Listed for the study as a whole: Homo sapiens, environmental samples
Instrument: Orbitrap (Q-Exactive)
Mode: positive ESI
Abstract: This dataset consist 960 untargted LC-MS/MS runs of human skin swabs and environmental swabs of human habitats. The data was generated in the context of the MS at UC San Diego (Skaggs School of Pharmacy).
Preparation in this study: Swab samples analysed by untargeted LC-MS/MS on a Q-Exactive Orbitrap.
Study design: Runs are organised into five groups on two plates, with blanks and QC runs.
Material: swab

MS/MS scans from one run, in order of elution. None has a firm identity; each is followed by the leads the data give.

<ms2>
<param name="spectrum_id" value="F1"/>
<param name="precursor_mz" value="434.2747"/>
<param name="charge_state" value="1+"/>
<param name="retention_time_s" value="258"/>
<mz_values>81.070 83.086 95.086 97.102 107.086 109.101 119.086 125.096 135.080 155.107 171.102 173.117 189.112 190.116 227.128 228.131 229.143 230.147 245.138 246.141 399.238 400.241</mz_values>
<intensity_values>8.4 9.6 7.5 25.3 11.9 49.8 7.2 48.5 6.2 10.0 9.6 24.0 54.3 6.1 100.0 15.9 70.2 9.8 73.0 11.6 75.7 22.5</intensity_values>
<ion>"C6H9+" "C6H11+" "C7H11+" "C7H13+" "C8H11+" "C8H13+" "C9H11+" "" "" "C9H15O2+" "C9H15O3+" "C9H17O3+" "C9H17O4+" "" "C12H19O4+" "" "C12H21O4+" "" "C12H21O5+" "" "C21H35O7+ loss of H2O + NH3" ""</ion>
</ms2>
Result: Likely formula C21H36O8 ([M+NH4]+, ion C21H40NO8+).

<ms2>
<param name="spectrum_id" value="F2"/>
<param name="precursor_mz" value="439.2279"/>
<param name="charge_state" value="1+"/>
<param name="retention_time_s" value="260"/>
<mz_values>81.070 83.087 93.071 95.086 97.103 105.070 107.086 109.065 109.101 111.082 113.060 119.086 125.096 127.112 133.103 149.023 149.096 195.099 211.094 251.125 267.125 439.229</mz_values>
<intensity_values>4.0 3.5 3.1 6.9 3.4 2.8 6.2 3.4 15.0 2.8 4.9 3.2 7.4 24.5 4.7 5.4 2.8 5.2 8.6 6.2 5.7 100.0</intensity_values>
<ion>"C6H9+" "" "" "C7H11+" "" "C8H9+" "C8H11+" "C7H9O+" "C8H13+" "" "C6H9O2+" "C9H11+" "" "C8H15O+" "" "C8H5O3+" "C10H13O+" "C9H16NaO3+" "C9H16NaO4+" "C12H20NaO4+" "" "C21H36NaO8+ (precursor)"</ion>
</ms2>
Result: Best ion formula, uncertain: C21H36NaO8+. A better scan would help confirm this.

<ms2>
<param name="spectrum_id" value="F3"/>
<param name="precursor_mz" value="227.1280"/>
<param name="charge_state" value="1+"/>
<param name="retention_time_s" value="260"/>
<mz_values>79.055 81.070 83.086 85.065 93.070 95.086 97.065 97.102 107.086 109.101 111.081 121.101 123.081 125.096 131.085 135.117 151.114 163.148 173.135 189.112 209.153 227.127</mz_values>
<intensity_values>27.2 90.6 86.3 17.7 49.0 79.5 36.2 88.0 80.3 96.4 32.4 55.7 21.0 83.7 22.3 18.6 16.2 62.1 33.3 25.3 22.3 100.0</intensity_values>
<ion>"C6H7+" "C6H9+" "C6H11+" "C5H9O+" "C7H9+" "C7H11+" "C6H9O+" "C7H13+" "C8H11+" "C8H13+" "C7H11O+" "C9H13+" "" "" "C10H11+ loss of C2H8O4" "C10H15+ loss of C2H4O4" "" "" "" "C9H17O4+ loss of C3H2" "" "C12H19O4+ (precursor)"</ion>
</ms2>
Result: Likely formula C12H18O4 ([M+H]+, ion C12H19O4+).
Ranked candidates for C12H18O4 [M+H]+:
  C#CCOC(=O)CCCCCCCC(=O)O (in silico): 0.09
  bis(prop-2-enyl) hexanedioate, C=CCOC(=O)CCCCC(=O)OCC=C: 0.07
  not listed: 0.84

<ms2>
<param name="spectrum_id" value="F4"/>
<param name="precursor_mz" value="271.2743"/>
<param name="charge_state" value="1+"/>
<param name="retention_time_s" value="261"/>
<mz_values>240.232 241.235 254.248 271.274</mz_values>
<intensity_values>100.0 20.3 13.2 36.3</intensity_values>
<ion>"C15H30NO+ loss of CH5N" "" "C16H32NO+ loss of NH3" "C16H35N2O+ (precursor)"</ion>
</ms2>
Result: [M+H]+ of C16H34N2O; a weak lead is N-[3-(methylamino)propyl]dodecanamide, CCCCCCCCCCCC(=O)NCCCNC or something close to it.
Ranked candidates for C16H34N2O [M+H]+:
  N-[3-(methylamino)propyl]dodecanamide, CCCCCCCCCCCC(=O)NCCCNC: 0.66
  not listed: 0.34

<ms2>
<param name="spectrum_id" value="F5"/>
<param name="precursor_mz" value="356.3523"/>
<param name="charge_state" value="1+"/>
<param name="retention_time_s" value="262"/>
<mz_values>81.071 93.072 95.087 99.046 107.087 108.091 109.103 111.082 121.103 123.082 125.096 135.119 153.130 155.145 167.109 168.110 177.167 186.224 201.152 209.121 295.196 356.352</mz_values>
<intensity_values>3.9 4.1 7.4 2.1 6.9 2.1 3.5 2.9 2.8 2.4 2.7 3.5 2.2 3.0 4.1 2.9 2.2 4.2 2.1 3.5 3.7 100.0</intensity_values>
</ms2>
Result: Composition C22H46NO2+; not identified further. A better scan would help confirm this.

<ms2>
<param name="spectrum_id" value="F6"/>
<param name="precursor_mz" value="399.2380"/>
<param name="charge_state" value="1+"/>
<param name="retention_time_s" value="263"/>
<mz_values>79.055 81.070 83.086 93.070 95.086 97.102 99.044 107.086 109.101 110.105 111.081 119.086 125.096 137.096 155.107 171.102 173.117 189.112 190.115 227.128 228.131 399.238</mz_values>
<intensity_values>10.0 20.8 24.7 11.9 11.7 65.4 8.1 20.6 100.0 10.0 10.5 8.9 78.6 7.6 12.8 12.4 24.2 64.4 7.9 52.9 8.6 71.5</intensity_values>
<ion>"C6H7+" "C6H9+" "C6H11+" "C7H9+" "C7H11+" "C7H13+" "C5H7O2+" "C8H11+" "C8H13+" "" "C7H11O+" "C9H11+" "" "C9H13O+" "C9H15O2+" "C9H15O3+" "C9H17O3+" "C9H17O4+" "" "C12H19O4+" "" "C21H35O7+ (precursor)"</ion>
</ms2>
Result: Likely formula C21H34O7 ([M+H]+, ion C21H35O7+).

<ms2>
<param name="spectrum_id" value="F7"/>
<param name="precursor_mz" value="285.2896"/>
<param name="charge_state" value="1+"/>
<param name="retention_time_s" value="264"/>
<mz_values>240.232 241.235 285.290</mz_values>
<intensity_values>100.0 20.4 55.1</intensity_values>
<ion>"C15H30NO+ loss of C2H7N" "" "C17H37N2O+ (precursor)"</ion>
</ms2>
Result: Likely N-[3-(Dimethylamino)propyl]dodecanamide, CCCCCCCCCCCC(=O)NCCCN(C)C or a close isomer (C17H36N2O, [M+H]+). Class: Fatty Acyls.
Ranked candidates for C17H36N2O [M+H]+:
  N-[3-(Dimethylamino)propyl]dodecanamide, CCCCCCCCCCCC(=O)NCCCN(C)C: 0.90
  not listed: 0.10

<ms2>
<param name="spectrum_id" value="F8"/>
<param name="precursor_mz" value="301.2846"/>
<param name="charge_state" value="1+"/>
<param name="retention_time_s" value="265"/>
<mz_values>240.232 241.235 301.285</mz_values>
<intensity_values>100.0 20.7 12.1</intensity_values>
<ion>"C15H30NO+ loss of C2H7NO" "" "C17H37N2O2+ (precursor)"</ion>
</ms2>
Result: Likely lauramidopropyl dimethylamine oxide, CCCCCCCCCCCC(=O)NCCC[N+](C)(C)[O-] or a close isomer (C17H36N2O2, [M+H]+).
Ranked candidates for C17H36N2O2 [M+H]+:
  lauramidopropyl dimethylamine oxide, CCCCCCCCCCCC(=O)NCCC[N+](C)(C)[O-]: 0.76
  not listed: 0.24
